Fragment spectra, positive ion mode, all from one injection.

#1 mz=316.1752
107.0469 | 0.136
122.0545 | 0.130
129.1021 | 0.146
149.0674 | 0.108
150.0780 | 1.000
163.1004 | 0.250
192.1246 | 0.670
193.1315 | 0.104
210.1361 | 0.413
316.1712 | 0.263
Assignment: Low-mass fragments fit 129.1021 C6H13N2O+. Formula candidates: C16H22N5O2+ 0.14. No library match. Elutes at 0.7 min.

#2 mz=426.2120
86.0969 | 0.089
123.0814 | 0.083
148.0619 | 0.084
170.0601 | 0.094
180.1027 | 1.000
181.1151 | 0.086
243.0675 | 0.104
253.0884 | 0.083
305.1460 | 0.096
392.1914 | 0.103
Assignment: Low-mass fragments fit 86.0969 C5H12N+. No formula scored well. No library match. Elutes at 2.5 min.

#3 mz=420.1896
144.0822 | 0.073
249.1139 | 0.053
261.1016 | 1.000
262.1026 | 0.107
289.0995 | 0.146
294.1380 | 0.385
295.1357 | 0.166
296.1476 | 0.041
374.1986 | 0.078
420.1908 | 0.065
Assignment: Formula candidates: C21H27FN3O5+ 0.08. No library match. Elutes at 3.1 min.

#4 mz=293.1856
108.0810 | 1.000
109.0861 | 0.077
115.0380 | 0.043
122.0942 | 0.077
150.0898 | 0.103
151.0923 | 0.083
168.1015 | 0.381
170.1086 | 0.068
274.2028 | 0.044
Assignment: Low-mass fragments fit 108.0810 C7H10N+. Formula candidates: C16H25N2O3+ 0.17. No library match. Elutes at 3.6 min.

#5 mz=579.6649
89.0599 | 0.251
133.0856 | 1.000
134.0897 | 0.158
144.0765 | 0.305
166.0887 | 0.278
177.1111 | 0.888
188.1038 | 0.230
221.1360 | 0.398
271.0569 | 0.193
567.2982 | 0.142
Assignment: Low-mass fragments fit 89.0599 C4H9O2+. Often a marker: 89.0599 (polyethylene glycol unit); isomers are possible. No formula scored well. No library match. Elutes at 3.8 min.

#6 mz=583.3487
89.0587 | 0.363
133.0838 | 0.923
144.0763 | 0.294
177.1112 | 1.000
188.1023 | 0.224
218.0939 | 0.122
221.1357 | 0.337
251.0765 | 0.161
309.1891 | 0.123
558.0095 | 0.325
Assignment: Low-mass fragments fit 144.0763 C5H10N3O2+, 89.0587 C4H9O2+. Often a marker: 89.0587 (polyethylene glycol unit); isomers are possible. Formula candidates: C29H51N4O6S+ 0.08. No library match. Elutes at 3.8 min.

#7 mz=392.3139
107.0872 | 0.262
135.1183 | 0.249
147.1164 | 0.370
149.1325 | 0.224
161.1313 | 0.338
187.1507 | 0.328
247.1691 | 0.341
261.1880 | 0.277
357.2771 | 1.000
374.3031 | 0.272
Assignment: Losses from the precursor: H2O + NH3 to 357.2771. Low-mass fragments fit 161.1313 C12H17+, 149.1325 C11H17+, 147.1164 C11H15+. Formula candidates: C24H42NO3+ 0.94. The first would be C24H41NO3 as [M+H]+. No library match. Elutes at 4.4 min.

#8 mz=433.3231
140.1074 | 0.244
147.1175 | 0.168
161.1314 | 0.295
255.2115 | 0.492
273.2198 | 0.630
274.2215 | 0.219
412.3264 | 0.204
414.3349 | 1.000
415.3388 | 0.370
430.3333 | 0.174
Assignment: Low-mass fragments fit 161.1314 C12H17+, 140.1074 C8H14NO+. No formula scored well. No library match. Elutes at 4.5 min.

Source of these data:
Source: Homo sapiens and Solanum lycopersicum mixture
Acquired on: maXis
Run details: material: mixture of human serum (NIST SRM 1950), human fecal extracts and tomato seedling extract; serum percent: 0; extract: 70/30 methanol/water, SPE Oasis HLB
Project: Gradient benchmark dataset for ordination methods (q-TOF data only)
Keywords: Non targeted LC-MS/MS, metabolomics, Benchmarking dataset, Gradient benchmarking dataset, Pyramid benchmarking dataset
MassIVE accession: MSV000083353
